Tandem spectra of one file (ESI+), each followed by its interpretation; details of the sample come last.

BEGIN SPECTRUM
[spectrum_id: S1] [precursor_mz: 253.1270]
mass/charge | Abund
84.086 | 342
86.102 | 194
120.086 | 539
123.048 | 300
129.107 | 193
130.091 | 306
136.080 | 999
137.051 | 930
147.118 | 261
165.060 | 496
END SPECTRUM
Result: Not annotated. Eluted at 0.9 min.

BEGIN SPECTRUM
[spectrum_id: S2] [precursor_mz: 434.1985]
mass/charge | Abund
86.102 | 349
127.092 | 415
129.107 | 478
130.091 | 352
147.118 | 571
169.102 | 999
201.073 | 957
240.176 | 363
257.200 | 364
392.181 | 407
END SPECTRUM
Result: Unknown. Eluted at 0.7 min.

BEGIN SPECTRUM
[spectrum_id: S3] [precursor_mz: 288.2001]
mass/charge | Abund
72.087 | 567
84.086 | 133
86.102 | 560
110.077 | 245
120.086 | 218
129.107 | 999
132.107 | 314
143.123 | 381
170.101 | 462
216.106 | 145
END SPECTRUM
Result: Not annotated. Eluted at 3.1 min.

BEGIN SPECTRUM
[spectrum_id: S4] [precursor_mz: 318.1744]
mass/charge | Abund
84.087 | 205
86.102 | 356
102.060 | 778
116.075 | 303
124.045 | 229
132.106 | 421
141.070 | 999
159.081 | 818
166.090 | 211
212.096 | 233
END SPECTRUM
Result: Probably not a sample metabolite as such: calcium adduct ion, CaC17H28NO2+. Eluted at 2.3 min.

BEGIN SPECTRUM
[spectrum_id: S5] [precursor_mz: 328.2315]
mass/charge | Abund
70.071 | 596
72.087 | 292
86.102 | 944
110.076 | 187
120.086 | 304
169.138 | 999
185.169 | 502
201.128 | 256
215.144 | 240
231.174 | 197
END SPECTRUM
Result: Best ion formula, uncertain: C14H34NO7+. This spectrum alone may not be enough to confirm it. Some main peaks are unassigned, so the spectrum may be mixed. Eluted at 3.2 min.

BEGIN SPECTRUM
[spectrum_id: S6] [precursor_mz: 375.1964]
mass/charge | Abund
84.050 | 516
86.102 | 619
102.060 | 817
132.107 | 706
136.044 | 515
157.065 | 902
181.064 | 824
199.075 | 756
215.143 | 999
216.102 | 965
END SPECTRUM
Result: Probably not a sample metabolite as such: calcium adduct ion, CaC16H34N3O2Cl+. Eluted at 2.5 min.

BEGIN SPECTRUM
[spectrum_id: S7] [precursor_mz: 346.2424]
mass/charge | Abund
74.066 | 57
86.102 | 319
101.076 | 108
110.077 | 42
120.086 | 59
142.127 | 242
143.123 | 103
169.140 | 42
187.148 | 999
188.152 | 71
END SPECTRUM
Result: Best ion formula, uncertain: C21H32NO3+. A better scan would help confirm this. Eluted at 3.4 min.
Peaks: m/z 187.148 C14H19+

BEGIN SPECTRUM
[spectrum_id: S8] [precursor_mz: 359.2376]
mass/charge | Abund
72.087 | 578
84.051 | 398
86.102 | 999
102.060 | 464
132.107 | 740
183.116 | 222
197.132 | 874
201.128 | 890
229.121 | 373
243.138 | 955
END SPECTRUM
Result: Unknown. Eluted at 3.2 min.

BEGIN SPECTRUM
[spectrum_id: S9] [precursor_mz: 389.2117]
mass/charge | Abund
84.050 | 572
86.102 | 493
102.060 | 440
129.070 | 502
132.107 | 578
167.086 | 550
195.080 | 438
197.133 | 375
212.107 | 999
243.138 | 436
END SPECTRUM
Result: No annotation. Eluted at 2.6 min.

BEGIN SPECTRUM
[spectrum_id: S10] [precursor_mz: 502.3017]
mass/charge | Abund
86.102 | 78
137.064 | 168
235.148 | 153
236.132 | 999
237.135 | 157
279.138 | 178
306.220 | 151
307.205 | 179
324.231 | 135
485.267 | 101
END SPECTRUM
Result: Tentative formulas, best first: C29H44NO4S+ (80% of fragment height). Eluted at 3.6 min.

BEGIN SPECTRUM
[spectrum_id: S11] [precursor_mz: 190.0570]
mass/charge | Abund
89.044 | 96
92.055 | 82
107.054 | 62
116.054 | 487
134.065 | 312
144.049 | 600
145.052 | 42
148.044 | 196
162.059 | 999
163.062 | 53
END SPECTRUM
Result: Probably not a sample metabolite as such: aluminium adduct ion, AlC10H11O2+. Eluted at 2.8 min.

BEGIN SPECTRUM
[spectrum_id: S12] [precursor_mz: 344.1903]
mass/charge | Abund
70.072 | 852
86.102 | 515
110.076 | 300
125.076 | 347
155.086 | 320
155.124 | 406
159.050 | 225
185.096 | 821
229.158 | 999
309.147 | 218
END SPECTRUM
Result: Unassigned. Eluted at 2.9 min.

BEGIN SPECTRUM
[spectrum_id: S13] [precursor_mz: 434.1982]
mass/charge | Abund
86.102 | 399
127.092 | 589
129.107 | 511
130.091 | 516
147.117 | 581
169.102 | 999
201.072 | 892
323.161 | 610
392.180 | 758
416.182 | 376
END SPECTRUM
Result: Not annotated. Eluted at 0.7 min.

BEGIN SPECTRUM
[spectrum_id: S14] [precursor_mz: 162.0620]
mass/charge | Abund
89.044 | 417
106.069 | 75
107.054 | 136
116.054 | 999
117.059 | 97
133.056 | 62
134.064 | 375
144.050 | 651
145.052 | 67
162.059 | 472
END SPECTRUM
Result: Ion C6H12NO2S+, likely [M+H]+ of C6H11NO2S; structure open. Eluted at 2.8 min.
Peaks: m/z 106.069 C4H12NS+ (loss of C2O2) | m/z 107.054 C4H11OS+ (loss of C2HNO) | m/z 116.054 C5H10NS+ (loss of CH2O2) | m/z 134.064 C5H12NOS+ (loss of CO) | m/z 144.050 C6H10NOS+ (loss of H2O) | m/z 162.059 precursor

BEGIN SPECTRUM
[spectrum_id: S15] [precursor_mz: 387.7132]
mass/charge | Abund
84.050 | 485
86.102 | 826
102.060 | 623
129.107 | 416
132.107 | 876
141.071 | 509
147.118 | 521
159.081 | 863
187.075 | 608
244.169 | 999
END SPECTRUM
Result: Not annotated. Eluted at 2.7 min.

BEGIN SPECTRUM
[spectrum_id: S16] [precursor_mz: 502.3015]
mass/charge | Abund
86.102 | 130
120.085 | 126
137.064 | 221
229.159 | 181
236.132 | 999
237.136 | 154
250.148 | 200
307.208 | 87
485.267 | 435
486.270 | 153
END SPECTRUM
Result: Tentative formulas, best first: C29H44NO4S+ (88% of fragment height). Eluted at 3.7 min.

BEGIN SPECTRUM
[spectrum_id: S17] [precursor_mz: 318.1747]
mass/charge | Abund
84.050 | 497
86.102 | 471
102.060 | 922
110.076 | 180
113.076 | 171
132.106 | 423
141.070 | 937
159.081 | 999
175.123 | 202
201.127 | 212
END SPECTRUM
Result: Probably not a sample metabolite as such: calcium adduct ion, CaC17H28NO2+. Eluted at 2.4 min.

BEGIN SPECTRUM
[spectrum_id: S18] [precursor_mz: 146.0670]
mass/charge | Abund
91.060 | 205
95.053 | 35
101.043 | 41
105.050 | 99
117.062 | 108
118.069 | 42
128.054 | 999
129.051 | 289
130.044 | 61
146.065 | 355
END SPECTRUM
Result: Ion C6H12NOS+, likely [M+H]+ of C6H11NOS; structure open. Eluted at 3.2 min.
Peaks: m/z 91.060 C4H11S+ (loss of C2HNO) | m/z 101.043 C5H9S+ (loss of CH3NO) | m/z 118.069 C5H12NS+ (loss of CO) | m/z 128.054 C6H10NS+ (loss of H2O) | m/z 146.065 precursor

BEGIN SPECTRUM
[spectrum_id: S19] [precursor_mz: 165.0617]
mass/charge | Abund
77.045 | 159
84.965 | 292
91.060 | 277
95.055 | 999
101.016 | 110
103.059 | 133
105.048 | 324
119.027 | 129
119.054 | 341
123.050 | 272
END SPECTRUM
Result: Neutral losses: C2H2O3 to 91.060. Eluted at 0.4 min.

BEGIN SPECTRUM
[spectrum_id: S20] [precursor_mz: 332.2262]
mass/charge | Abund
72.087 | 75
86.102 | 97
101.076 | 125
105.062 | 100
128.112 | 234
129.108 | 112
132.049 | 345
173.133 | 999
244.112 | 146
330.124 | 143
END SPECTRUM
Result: Best ion formula, uncertain: C20H30NO3+. This spectrum alone may not be enough to confirm it. Eluted at 3.1 min.
Peaks: m/z 173.133 C13H17+

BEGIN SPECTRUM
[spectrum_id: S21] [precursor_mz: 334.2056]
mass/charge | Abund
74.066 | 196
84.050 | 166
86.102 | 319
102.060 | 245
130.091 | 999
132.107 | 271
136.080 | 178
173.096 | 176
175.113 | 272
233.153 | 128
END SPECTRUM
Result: Unknown. Eluted at 2.7 min.

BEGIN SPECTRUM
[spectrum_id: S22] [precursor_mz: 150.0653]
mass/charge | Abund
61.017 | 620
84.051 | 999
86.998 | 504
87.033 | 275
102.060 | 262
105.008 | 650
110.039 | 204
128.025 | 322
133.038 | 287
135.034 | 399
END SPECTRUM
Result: Neutral losses: NH3 to 133.038, C2H7N to 105.008. Eluted at 0.4 min.

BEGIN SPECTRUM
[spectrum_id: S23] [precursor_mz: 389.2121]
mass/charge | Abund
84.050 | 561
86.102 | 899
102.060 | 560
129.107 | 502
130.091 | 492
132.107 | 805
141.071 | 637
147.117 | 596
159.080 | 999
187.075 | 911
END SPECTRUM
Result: Unknown. Eluted at 2.8 min.

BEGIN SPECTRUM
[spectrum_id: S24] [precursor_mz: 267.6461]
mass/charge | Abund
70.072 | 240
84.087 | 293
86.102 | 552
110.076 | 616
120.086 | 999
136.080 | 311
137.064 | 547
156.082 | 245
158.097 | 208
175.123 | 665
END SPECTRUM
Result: No annotation. Eluted at 2.7 min.

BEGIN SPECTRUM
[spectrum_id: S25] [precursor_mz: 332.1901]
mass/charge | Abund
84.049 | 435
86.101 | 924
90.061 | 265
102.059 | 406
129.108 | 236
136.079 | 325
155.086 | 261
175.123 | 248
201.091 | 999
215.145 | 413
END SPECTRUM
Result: Neutral losses: C8H13NO5 to 129.108. Eluted at 2.4 min.

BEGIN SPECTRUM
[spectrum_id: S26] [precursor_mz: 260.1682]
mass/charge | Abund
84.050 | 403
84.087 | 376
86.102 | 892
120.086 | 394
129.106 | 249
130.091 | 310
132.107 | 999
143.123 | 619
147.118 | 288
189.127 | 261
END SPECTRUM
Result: Not annotated. Eluted at 2.5 min.

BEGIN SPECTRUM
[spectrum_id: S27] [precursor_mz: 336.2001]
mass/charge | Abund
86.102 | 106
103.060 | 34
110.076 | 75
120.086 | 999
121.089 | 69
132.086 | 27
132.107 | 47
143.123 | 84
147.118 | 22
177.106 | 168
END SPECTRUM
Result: Tentative formulas, best first: C19H30NO2S+ (48% of fragment height). Eluted at 3.7 min.

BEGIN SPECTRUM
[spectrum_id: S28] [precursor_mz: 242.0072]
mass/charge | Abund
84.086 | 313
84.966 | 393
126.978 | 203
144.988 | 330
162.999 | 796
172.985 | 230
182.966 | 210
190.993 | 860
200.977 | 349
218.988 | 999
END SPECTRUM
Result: Reads as inorganic or metal-containing ion. Eluted at 0.4 min.

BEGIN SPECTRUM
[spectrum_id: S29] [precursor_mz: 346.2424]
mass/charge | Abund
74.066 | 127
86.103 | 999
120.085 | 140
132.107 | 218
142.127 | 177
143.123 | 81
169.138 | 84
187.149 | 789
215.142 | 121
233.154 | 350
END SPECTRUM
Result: Best ion formula, uncertain: C21H32NO3+. A better scan would help confirm this. Some main peaks are unassigned, so the spectrum may be mixed. Eluted at 3.5 min.

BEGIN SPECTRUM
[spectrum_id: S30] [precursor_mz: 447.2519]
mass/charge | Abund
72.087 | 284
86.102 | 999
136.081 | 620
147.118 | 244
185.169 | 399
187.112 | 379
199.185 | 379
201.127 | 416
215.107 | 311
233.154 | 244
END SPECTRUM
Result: Unknown. Eluted at 3.0 min.

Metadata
Sample origin: Mus musculus
Mass spectrometer: impact
Sample metadata: method: LC-MS C18 positive ESI, maXis Impact; infection phase: post; latitude and longitude as deposited: 32.84 N, 117.26 W; time: day 10 post-infection; health: healthy; extract: 50% methanol; material: feces; treatment: uninfected control
